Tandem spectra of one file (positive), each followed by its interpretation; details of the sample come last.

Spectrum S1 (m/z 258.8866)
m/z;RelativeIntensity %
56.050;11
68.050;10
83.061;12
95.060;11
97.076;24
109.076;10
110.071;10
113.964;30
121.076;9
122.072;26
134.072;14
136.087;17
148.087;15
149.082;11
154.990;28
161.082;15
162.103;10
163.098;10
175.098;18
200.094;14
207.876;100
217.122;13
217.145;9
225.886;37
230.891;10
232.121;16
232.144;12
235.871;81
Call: Probably not a sample metabolite as such: iron adduct ion, Fe2C4H5NO5+. This scan alone may not settle the call. Confidence 0.75. Eluted at 0.6 min.

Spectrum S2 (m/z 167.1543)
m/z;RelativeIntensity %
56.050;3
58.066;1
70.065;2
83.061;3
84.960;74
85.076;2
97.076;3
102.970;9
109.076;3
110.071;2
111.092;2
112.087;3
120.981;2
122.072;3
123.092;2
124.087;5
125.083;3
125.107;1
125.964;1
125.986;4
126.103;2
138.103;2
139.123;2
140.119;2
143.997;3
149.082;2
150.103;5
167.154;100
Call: Ion formula probably C10H19N2+. This scan alone may not settle the call. Eluted at 0.7 min.

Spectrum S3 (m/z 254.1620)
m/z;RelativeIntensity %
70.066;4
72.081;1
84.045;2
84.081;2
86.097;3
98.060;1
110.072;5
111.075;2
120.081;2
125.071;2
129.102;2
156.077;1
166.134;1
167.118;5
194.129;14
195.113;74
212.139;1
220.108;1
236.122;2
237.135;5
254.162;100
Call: [M+H]+ of C11H19N5O2; a weak lead is Verpacamide A, NC(N)=NCCCC1NC(=O)C2CCCN2C1=O or something close to it. Confidence 0.59. Eluted at 0.9 min.
Assigned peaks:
  254.162: precursor
  237.135: C11H17N4O2+
  195.113: C10H15N2O2+
  194.129: C10H16N3O+
  167.118: C9H15N2O+
  110.072: C5H8N3+
  70.066: C4H8N+
Chance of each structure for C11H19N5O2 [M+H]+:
  Verpacamide A, NC(N)=NCCCC1NC(=O)C2CCCN2C1=O, p=0.59
  something else, p=0.41

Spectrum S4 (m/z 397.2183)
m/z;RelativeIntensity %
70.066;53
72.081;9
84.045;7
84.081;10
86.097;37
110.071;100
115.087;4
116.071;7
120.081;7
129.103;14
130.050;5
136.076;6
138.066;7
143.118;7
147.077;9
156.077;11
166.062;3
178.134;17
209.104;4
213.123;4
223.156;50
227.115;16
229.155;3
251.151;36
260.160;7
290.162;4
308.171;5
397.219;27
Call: Likely formula C17H28N6O5 ([M+H]+, ion C17H29N6O5+). Confidence 0.77. Eluted at 0.9 min.
Assigned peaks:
  397.219: precursor
  260.160: C11H22N3O4+
  251.151: C12H19N4O2+
  227.115: C9H15N4O3+
  223.156: C11H19N4O+
  213.123: C10H17N2O3+
  178.134: C10H16N3+
  156.077: C6H10N3O2+
  147.077: C5H11N2O3+
  143.118: C7H15N2O+
  138.066: C6H8N3O+
  136.076: C8H10NO+
  130.050: C5H8NO3+
  129.103: C6H13N2O+
  120.081: C8H10N+
  116.071: C5H10NO2+
  110.071: C5H8N3+
  86.097: C5H12N+
  84.081: C5H10N+
  84.045: C4H6NO+
  72.081: C4H10N+
  70.066: C4H8N+

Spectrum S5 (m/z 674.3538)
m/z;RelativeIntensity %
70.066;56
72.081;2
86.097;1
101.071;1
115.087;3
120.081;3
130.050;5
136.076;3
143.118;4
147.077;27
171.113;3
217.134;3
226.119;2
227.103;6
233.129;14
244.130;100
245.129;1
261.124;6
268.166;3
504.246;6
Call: [M+H]+ of C32H47N7O9; a weak lead is CC(N)C(=O)NC(C(=O)N1CCCC1C(=O)NC(Cc1ccc(O)cc1)C(=O)N1CCCC1C(=O)NC(CCC(N)=O)C(=O)O)C(C)C or something close to it. Likely class: Carboxylic acids and derivatives. Confidence 0.52. Eluted at 0.9 min.
Assigned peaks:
  504.246: C24H34N5O7+
  261.124: C14H17N2O3+
  244.130: C10H18N3O4+
  233.129: C13H17N2O2+
  227.103: C10H15N2O4+
  147.077: C5H11N2O3+
  143.118: C7H15N2O+
  130.050: C5H8NO3+
  70.066: C4H8N+
Chance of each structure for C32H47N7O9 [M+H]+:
  CC(N)C(=O)NC(C(=O)N1CCCC1C(=O)NC(Cc1ccc(O)cc1)C(=O)N1CCCC1C(=O)NC(CCC(N)=O)C(=O)O)C(C)C, p=0.34
  something else, p=0.66

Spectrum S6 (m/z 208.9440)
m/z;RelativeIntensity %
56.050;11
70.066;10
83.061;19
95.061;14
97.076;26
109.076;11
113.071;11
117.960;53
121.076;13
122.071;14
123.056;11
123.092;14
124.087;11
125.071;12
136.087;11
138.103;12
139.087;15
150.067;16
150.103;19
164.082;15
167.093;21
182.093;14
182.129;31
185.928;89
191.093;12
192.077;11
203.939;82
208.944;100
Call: Reads as inorganic or metal-containing ion. This scan alone may not settle the call. Confidence 0.78. Eluted at 0.6 min.

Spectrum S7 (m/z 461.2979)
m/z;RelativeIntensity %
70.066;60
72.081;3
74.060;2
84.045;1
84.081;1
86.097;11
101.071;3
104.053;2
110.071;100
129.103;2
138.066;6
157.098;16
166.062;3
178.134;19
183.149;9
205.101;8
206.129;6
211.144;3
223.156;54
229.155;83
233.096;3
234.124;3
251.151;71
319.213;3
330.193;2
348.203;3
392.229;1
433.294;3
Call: Fragments with one fitting formula: 157.098 C7H13N2O2+, 138.066 C6H8N3O+, 110.071 C5H8N3+, 86.097 C5H12N+, 70.066 C4H8N+. Tentative formulas, best first: C21H41N4O7+ 0.41. Eluted at 0.9 min.

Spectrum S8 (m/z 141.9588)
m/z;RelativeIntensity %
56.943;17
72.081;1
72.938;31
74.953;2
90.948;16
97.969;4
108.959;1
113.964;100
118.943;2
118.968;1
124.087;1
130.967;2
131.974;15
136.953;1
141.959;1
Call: Reads as inorganic or metal-containing ion. Confidence 0.80. Eluted at 1.0 min.

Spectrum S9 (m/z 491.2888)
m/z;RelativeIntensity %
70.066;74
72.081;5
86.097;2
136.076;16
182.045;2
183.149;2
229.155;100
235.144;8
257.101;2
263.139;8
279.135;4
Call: Likely formula C25H38N4O6 ([M+H]+, ion C25H39N4O6+). Confidence 0.86. Eluted at 0.9 min.
Assigned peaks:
  263.139: C14H19N2O3+
  235.144: C13H19N2O2+
  229.155: C11H21N2O3+
  136.076: C8H10NO+
  72.081: C4H10N+
  70.066: C4H8N+
Chance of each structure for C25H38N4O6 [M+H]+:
  tyrosyl-l-valyl-l-prolyl-l-leucine, CC(C)CC(NC(=O)C1CCCN1C(=O)C(NC(=O)C(N)Cc1ccc(O)cc1)C(C)C)C(=O)O, p=0.18
  CCC(C)C(NC(=O)C1CCCN1C(=O)C(NC(=O)C(N)Cc1ccc(O)cc1)C(C)C)C(=O)O (in silico), p=0.03
  something else, p=0.79

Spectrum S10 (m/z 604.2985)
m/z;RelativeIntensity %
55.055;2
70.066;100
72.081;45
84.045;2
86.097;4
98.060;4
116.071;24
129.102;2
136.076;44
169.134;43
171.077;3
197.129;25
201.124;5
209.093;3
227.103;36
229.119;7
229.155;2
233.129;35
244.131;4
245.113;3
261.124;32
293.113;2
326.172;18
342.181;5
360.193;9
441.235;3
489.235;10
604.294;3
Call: [M+H]+ of C29H41N5O9; a weak lead is beta-casochemotide-1, CC(C)C(NC(=O)C1CCCN1C(=O)C(N)Cc1ccc(O)cc1)C(=O)NC(CCC(=O)O)C(=O)N1CCCC1C(=O)O or something close to it. Confidence 0.53. Eluted at 0.9 min.
Assigned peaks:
  604.294: precursor
  489.235: C24H33N4O7+
  360.193: C19H26N3O4+
  342.181: C19H24N3O3+
  326.172: C15H24N3O5+
  261.124: C14H17N2O3+
  233.129: C13H17N2O2+
  229.119: C10H17N2O4+
  227.103: C10H15N2O4+
  201.124: C9H17N2O3+
  197.129: C10H17N2O2+
  169.134: C9H17N2O+
  136.076: C8H10NO+
  116.071: C5H10NO2+
  72.081: C4H10N+
  70.066: C4H8N+
Chance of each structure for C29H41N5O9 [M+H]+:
  beta-casochemotide-1, CC(C)C(NC(=O)C1CCCN1C(=O)C(N)Cc1ccc(O)cc1)C(=O)NC(CCC(=O)O)C(=O)N1CCCC1C(=O)O, p=0.45
  something else, p=0.55

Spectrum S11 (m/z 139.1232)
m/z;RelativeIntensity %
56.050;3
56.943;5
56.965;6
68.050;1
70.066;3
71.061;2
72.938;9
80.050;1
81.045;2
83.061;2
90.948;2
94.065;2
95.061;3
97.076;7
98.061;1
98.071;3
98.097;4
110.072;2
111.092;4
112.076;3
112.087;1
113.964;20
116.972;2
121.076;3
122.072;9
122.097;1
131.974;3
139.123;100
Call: Ion formula probably C8H15N2+. Eluted at 0.7 min.

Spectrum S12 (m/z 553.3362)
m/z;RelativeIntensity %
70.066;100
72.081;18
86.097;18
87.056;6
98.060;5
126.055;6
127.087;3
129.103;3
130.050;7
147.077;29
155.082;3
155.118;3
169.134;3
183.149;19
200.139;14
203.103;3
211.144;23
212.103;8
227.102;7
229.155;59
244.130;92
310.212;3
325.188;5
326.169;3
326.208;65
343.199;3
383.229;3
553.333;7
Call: [M+H]+ of C26H44N6O7; a weak lead is CCC(C)C(NC(=O)C(N)CC(N)=O)C(=O)N1CCCC1C(=O)N1CCCC1C(=O)NC(CC(C)C)C(=O)O or something close to it. Confidence 0.52. Eluted at 0.8 min.
Assigned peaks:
  553.333: precursor
  326.208: C16H28N3O4+
  325.188: C15H25N4O4+
  244.130: C10H18N3O4+
  229.155: C11H21N2O3+
  227.102: C10H15N2O4+
  212.103: C9H14N3O3+
  211.144: C11H19N2O2+
  200.139: C9H18N3O2+
  183.149: C10H19N2O+
  147.077: C5H11N2O3+
  130.050: C5H8NO3+
  126.055: C6H8NO2+
  98.060: C5H8NO+
  87.056: C3H7N2O+
  86.097: C5H12N+
  72.081: C4H10N+
  70.066: C4H8N+

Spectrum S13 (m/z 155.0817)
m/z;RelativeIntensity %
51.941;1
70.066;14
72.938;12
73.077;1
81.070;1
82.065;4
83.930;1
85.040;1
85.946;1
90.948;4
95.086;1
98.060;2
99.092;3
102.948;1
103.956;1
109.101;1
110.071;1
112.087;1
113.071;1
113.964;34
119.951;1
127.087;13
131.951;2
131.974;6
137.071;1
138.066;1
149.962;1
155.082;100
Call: Composition C7H11N2O2+; not identified further. Eluted at 1.1 min.

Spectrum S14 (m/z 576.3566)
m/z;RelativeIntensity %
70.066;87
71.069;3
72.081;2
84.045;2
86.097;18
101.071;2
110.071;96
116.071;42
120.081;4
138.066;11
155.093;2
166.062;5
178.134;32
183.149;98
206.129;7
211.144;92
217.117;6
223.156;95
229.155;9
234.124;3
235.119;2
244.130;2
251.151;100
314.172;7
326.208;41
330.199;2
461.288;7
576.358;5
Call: Fragments with one fitting formula: 138.066 C6H8N3O+, 116.071 C5H10NO2+, 110.071 C5H8N3+, 86.097 C5H12N+, 70.066 C4H8N+. Eluted at 0.9 min.

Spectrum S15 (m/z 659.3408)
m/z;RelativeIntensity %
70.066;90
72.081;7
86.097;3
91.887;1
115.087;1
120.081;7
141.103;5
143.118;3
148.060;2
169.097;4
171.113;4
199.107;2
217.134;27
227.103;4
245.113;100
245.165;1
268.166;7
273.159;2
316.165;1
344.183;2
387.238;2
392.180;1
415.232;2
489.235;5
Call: [M+H]+ of C32H46N6O9; a weak lead is CC(NC(=O)C(N)C(C)C)C(=O)N1CCCC1C(=O)NC(Cc1ccccc1)C(=O)N1CCCC1C(=O)NC(CCC(=O)O)C(=O)O or something close to it. Confidence 0.53. Eluted at 0.9 min.
Assigned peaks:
  489.235: C24H33N4O7+
  268.166: C13H22N3O3+
  245.113: C10H17N2O5+
  217.134: C13H17N2O+
  141.103: C7H13N2O+
  120.081: C8H10N+
  72.081: C4H10N+
  70.066: C4H8N+
Chance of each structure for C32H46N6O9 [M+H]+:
  CC(NC(=O)C(N)C(C)C)C(=O)N1CCCC1C(=O)NC(Cc1ccccc1)C(=O)N1CCCC1C(=O)NC(CCC(=O)O)C(=O)O, p=0.43
  something else, p=0.57

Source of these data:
Organism: Gordonibacter urolithinfaciens
Instrument: Q Exactive
Preparation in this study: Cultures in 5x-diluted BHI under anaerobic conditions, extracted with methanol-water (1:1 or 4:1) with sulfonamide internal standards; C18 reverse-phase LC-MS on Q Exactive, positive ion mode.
Sample: setting: anaerobic culture; extract: methanol-water (1:1); medium: diluted BHI (5x) with added chemical compounds; time: 48 h; method: C18 reverse phase, positive mode, Q Exactive
Dataset: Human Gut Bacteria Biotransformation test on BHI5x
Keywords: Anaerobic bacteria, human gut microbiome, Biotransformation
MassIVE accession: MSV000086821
